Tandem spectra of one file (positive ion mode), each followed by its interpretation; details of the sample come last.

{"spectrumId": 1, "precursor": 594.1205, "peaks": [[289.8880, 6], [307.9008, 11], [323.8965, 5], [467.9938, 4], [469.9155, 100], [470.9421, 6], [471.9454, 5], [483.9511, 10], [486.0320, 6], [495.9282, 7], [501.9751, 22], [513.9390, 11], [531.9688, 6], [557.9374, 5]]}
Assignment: Likely inorganic or metal-containing ion. (p = 0.65). Retention 2.3 min.

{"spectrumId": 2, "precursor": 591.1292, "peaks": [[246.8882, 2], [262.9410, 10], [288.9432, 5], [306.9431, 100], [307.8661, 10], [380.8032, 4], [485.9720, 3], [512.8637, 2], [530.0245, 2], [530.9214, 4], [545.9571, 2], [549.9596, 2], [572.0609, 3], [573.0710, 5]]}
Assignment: Likely inorganic or metal-containing ion. (p = 0.65). Retention 2.7 min.

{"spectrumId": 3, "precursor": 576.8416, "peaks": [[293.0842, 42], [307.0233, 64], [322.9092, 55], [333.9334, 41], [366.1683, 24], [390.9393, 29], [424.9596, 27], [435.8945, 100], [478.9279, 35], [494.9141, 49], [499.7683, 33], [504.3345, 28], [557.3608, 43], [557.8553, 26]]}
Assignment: Likely inorganic or metal-containing ion. (p = 0.65). Retention 2.9 min.

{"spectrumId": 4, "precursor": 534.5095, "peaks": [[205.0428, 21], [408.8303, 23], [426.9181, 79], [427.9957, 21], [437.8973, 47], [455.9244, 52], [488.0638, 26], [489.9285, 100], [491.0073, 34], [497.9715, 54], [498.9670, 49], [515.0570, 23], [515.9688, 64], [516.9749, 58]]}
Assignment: Likely inorganic or metal-containing ion. (p = 0.65). Retention 3.4 min.

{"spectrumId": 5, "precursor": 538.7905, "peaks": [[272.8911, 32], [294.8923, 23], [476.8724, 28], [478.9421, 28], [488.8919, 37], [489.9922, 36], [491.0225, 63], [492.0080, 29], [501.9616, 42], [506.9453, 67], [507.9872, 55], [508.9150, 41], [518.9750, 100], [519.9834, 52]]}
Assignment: Likely inorganic or metal-containing ion. (p = 0.65). Retention 3.6 min.

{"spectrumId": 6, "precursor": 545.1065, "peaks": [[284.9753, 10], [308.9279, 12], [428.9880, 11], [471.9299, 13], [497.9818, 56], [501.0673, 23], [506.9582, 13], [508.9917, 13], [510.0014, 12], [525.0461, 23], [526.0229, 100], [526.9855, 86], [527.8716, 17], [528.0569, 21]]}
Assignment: Likely inorganic or metal-containing ion. (p = 0.65). Retention 5.3 min.

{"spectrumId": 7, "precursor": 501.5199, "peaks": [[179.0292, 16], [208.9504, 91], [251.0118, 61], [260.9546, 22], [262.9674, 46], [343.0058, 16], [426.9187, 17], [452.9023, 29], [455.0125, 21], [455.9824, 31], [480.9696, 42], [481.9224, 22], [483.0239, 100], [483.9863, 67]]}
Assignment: Likely inorganic or metal-containing ion. (p = 0.65). Retention 5.6 min.

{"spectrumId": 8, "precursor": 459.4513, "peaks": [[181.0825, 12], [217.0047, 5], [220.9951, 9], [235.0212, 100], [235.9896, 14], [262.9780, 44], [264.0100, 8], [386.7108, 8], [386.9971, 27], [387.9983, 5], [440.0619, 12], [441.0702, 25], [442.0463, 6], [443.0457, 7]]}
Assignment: Best ion formula, uncertain: C27H59N2O3+. Some main peaks are unassigned, so the spectrum may be mixed. Retention 10.0 min.

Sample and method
Organism or sample type: Fungi
MS platform: amaZon X
Preparation in this study: Crude extracts of fungal strains in pure culture analysed by UPLC-ESI-MS/MS on an amaZon X ion trap.
Setting: root endosphere isolate
Material: crude extract of pure fungal culture
Method: UPLC-ESI-MS/MS, amaZon X
Title: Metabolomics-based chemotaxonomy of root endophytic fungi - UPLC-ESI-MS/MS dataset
Keywords: Endophytes, Fungi
